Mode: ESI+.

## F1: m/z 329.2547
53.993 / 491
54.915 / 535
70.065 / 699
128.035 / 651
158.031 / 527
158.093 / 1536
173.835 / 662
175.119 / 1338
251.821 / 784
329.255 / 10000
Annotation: Likely formula C16H32N4O3 ([M+H]+, ion C16H33N4O3+). Class: Carboxylic acids and derivatives. A better scan would help confirm this. Retention time: 5.8 min.

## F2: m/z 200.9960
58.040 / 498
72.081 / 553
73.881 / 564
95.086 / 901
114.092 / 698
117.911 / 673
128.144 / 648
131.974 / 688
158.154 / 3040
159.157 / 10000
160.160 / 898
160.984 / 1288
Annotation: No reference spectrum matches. No confident formula. Retention time: 6.2 min.

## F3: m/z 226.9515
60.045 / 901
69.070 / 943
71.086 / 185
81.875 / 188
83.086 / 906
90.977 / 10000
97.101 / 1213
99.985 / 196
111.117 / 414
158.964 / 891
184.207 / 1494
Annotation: Probably not a sample metabolite as such: salt cluster ion, C3HO4F3Na3+. Retention time: 6.9 min.

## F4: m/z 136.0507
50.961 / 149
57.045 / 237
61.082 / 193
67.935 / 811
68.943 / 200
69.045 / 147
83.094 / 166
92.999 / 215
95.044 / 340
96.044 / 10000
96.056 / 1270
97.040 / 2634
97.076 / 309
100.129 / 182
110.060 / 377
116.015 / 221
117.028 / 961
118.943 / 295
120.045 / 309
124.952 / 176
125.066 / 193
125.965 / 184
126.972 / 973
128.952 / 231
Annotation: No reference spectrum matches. Formula candidates: C6H6N3O+, score 0.50. If C6H6N3O+: peaks explained: 97.040 C4H5N2O+, 96.044 C5H6NO+. Retention time: 7.3 min.

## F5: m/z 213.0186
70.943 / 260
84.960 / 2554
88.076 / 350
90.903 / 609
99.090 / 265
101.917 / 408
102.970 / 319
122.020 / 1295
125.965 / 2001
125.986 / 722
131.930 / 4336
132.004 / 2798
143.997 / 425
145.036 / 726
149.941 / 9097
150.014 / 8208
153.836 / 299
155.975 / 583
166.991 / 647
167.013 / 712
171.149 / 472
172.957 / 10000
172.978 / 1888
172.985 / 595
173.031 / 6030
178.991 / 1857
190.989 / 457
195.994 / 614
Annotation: Likely inorganic or metal-containing ion. A better scan would help confirm this. Retention time: 7.4 min.

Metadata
Organism or sample type: Staphylococcus aureus
Instrument: Q Exactive
Preparation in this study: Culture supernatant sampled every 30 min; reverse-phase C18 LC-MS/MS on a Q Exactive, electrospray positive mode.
Strain: USA300
Material: culture supernatant
Medium: cation-adjusted Mueller-Hinton broth
Time: 210 min
Method: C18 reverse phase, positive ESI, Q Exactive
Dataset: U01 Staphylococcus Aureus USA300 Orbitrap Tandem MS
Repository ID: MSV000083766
